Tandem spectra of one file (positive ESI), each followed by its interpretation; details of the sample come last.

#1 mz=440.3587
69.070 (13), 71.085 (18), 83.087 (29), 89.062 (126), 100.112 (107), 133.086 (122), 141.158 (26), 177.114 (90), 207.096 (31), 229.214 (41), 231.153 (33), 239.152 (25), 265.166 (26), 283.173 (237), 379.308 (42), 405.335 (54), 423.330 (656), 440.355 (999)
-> Tentatively CCCCCCCCCCOCCOCCOCCOCCOCCOCCO or a related isomer (C22H46O7, [M+NH4]+). Likely class: Organooxygen compounds. (p = 0.58). tR 72 s.
Structure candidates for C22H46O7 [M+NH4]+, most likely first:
- CCCCCCCCCCOCCOCCOCCOCCOCCOCCO 0.58
- CC(C)CCCCCCCOCCOCCOCCOCCOCCOCCO 0.05
- CCCCCC(CCC)COCCOCCOCCOCCOCCOCCO 0.03
- none of these 0.34
Peak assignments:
- 133.086 C6H13O3+
- 177.114 C8H17O4+
- 379.308 C20H43O6+ (loss of C2H7NO)
- 423.330 C22H47O7+ (loss of NH3)
- 440.355 C22H50NO7+ (precursor)

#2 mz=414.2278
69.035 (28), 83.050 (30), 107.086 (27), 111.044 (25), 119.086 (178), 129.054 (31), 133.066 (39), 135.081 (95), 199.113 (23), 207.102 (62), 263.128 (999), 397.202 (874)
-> C24H32NO5+; most likely C24H28O5 as [M+NH4]+. No structure assigned. (p = 0.85). tR 69 s.
Peak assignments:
- 119.086 C9H11+
- 135.081 C9H11O+
- 207.102 C12H15O3+
- 263.128 C15H19O4+ (loss of C9H13NO)
- 397.202 C24H29O5+ (loss of NH3)

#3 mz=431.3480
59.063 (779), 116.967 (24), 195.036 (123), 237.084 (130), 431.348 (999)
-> Ion formula C23H47N2O5+; adduct and structure open. Another ion of the same compound would help confirm this. Some main peaks are unassigned, so the spectrum may be mixed. tR 84 s.

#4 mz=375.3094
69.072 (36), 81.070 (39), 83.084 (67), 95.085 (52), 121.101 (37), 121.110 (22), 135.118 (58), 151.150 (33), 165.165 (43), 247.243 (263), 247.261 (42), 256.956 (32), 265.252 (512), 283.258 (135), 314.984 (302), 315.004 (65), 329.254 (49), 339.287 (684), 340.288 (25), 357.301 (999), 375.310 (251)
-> A weak lead: MG 18:0;O, C21H42O5, [M+H]+. (p = 0.67). tR 74 s.
Peak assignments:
- 83.084 C6H11+
- 95.085 C7H11+
- 135.118 C10H15+
- 165.165 C12H21+
- 247.243 C18H31+ (loss of C3H12O5)
- 265.252 C18H33O+ (loss of C3H10O4)
- 357.301 C21H41O4+ (loss of H2O)
- 375.310 C21H43O5+ (precursor)

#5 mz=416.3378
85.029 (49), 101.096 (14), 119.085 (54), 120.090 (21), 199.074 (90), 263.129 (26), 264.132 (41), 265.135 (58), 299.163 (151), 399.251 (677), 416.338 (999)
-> Best ion formula, uncertain: C23H46NO5+. tR 72 s.

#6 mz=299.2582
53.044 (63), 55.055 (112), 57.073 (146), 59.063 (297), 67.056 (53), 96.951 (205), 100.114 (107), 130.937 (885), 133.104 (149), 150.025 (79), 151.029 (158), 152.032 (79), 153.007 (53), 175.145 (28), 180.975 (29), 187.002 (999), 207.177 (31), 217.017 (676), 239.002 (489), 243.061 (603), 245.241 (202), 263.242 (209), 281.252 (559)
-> Best ion formula, uncertain: C18H35O3+. May be an in-source fragment. Some main peaks are unassigned, so the spectrum may be mixed. tR 69 s.

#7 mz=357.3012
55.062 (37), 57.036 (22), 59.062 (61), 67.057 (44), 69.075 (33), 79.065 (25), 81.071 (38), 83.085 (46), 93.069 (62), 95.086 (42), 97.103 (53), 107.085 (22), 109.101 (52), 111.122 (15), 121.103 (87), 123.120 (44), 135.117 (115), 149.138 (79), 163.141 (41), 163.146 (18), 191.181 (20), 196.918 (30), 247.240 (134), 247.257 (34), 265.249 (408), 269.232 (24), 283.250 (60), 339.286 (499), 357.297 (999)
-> Ion formula C21H41O4+; adduct and structure open. A better scan would help confirm this. tR 73 s.

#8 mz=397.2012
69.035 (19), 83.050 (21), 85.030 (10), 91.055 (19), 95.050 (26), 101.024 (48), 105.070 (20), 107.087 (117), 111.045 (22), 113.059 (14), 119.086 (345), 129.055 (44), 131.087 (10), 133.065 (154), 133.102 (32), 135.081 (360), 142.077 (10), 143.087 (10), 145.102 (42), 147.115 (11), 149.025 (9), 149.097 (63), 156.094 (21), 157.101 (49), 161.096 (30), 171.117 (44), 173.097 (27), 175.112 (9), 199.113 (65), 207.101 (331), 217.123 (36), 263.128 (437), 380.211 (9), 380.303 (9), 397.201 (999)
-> Best ion formula, uncertain: C24H29O5+. (p = 0.58). tR 74 s.
Structure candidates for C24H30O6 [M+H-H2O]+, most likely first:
- Dimethyldibenzylidene sorbitol, Cc1ccc(C2OC3COC(c4ccc(C)c(C)c4)OC3C(C(O)CO)O2)cc1C 0.10
- Cc1cc(C)cc(C2OC3COC(c4cc(C)cc(C)c4)OC3C(C(O)CO)O2)c1 0.03
- none of these 0.87
Peak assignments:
- 83.050 C5H7O+
- 91.055 C7H7+
- 95.050 C6H7O+
- 101.024 C4H5O3+
- 105.070 C8H9+
- 107.087 C8H11+
- 111.045 C6H7O2+
- 119.086 C9H11+
- 129.055 C6H9O3+
- 133.065 C9H9O+
- 133.102 C10H13+
- 135.081 C9H11O+
- 145.102 C11H13+
- 149.097 C10H13O+
- 157.101 C12H13+
- 161.096 C11H13O+
- 171.117 C13H15+
- 173.097 C12H13O+
- 199.113 C14H15O+ (loss of C10H14O4)
- 207.101 C12H15O3+ (loss of C12H14O2)
- 217.123 C14H17O2+ (loss of C10H12O3)
- 263.128 C15H19O4+ (loss of C9H10O)
- 397.201 C24H29O5+ (precursor)

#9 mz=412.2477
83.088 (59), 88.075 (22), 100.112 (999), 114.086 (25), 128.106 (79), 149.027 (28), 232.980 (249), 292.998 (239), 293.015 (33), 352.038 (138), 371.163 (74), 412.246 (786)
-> By mass alone: 100.112 C6H14N+. Ranked ion formulas (unconfirmed): C25H34NO4+ 0.23. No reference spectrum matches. tR 66 s.

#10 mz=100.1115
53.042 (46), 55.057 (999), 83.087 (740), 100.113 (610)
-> Ion formula C6H14N+; adduct and structure open. tR 81 s.

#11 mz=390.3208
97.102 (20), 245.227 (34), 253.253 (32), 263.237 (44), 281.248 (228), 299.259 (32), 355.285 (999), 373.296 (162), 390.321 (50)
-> C21H44NO5+; most likely C21H40O5 as [M+NH4]+. No structure assigned. Likely class: Glycerolipids. (p = 0.99). tR 76 s.
Peak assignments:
- 263.237 C18H31O+ (loss of C3H13NO4)
- 281.248 C18H33O2+ (loss of C3H11NO3)
- 355.285 C21H39O4+ (loss of H2O + NH3)
- 373.296 C21H41O5+ (loss of NH3)
- 390.321 C21H44NO5+ (precursor)

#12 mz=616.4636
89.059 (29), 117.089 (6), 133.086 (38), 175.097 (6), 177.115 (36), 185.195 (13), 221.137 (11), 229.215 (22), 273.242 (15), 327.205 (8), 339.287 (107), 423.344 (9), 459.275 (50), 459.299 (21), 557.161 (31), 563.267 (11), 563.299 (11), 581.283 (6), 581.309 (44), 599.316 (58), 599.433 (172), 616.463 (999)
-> Best ion formula, uncertain: C30H66NO11+. This spectrum alone may not be enough to confirm it. tR 67 s.

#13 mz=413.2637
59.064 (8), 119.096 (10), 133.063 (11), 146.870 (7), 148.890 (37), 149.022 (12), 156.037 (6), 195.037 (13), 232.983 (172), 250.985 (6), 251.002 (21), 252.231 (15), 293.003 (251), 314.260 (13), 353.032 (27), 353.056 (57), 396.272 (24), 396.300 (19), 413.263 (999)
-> Best ion formula, uncertain: C24H38NaO4+. tR 82 s.

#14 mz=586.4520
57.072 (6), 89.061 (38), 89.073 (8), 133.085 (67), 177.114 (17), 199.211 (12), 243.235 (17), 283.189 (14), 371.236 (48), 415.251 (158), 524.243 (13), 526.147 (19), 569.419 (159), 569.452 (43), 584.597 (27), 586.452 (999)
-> C29H64NO10+; most likely C29H60O10 as [M+NH4]+. No structure assigned. tR 83 s.

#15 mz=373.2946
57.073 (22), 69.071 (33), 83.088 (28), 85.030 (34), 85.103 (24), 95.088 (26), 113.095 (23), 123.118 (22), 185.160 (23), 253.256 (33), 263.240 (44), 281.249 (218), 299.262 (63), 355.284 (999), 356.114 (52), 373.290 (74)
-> A weak lead: MG 18:1;O, C21H40O5, [M+H]+. (p = 0.50). tR 82 s.
Peak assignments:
- 281.249 C18H33O2+ (loss of C3H8O3)
- 355.284 C21H39O4+ (loss of H2O)

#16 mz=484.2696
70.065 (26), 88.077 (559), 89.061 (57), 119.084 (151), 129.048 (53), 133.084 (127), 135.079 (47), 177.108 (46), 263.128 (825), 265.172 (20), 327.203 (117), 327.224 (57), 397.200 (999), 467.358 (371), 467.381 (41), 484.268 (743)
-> By mass alone: 89.061 C4H9O2+, 88.077 C4H10NO+. No formula scored well. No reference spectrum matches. tR 70 s.

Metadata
Source: Mus musculus
Study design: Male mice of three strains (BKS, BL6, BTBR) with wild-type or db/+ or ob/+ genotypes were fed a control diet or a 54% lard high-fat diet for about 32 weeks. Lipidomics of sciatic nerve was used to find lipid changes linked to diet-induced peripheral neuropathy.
Method: QTOF positive mode
Time: 36 weeks of age
Material: sciatic nerve
Genotype: ob/+ heterozygote
Treatment: control diet
Strain: BTBR
Title: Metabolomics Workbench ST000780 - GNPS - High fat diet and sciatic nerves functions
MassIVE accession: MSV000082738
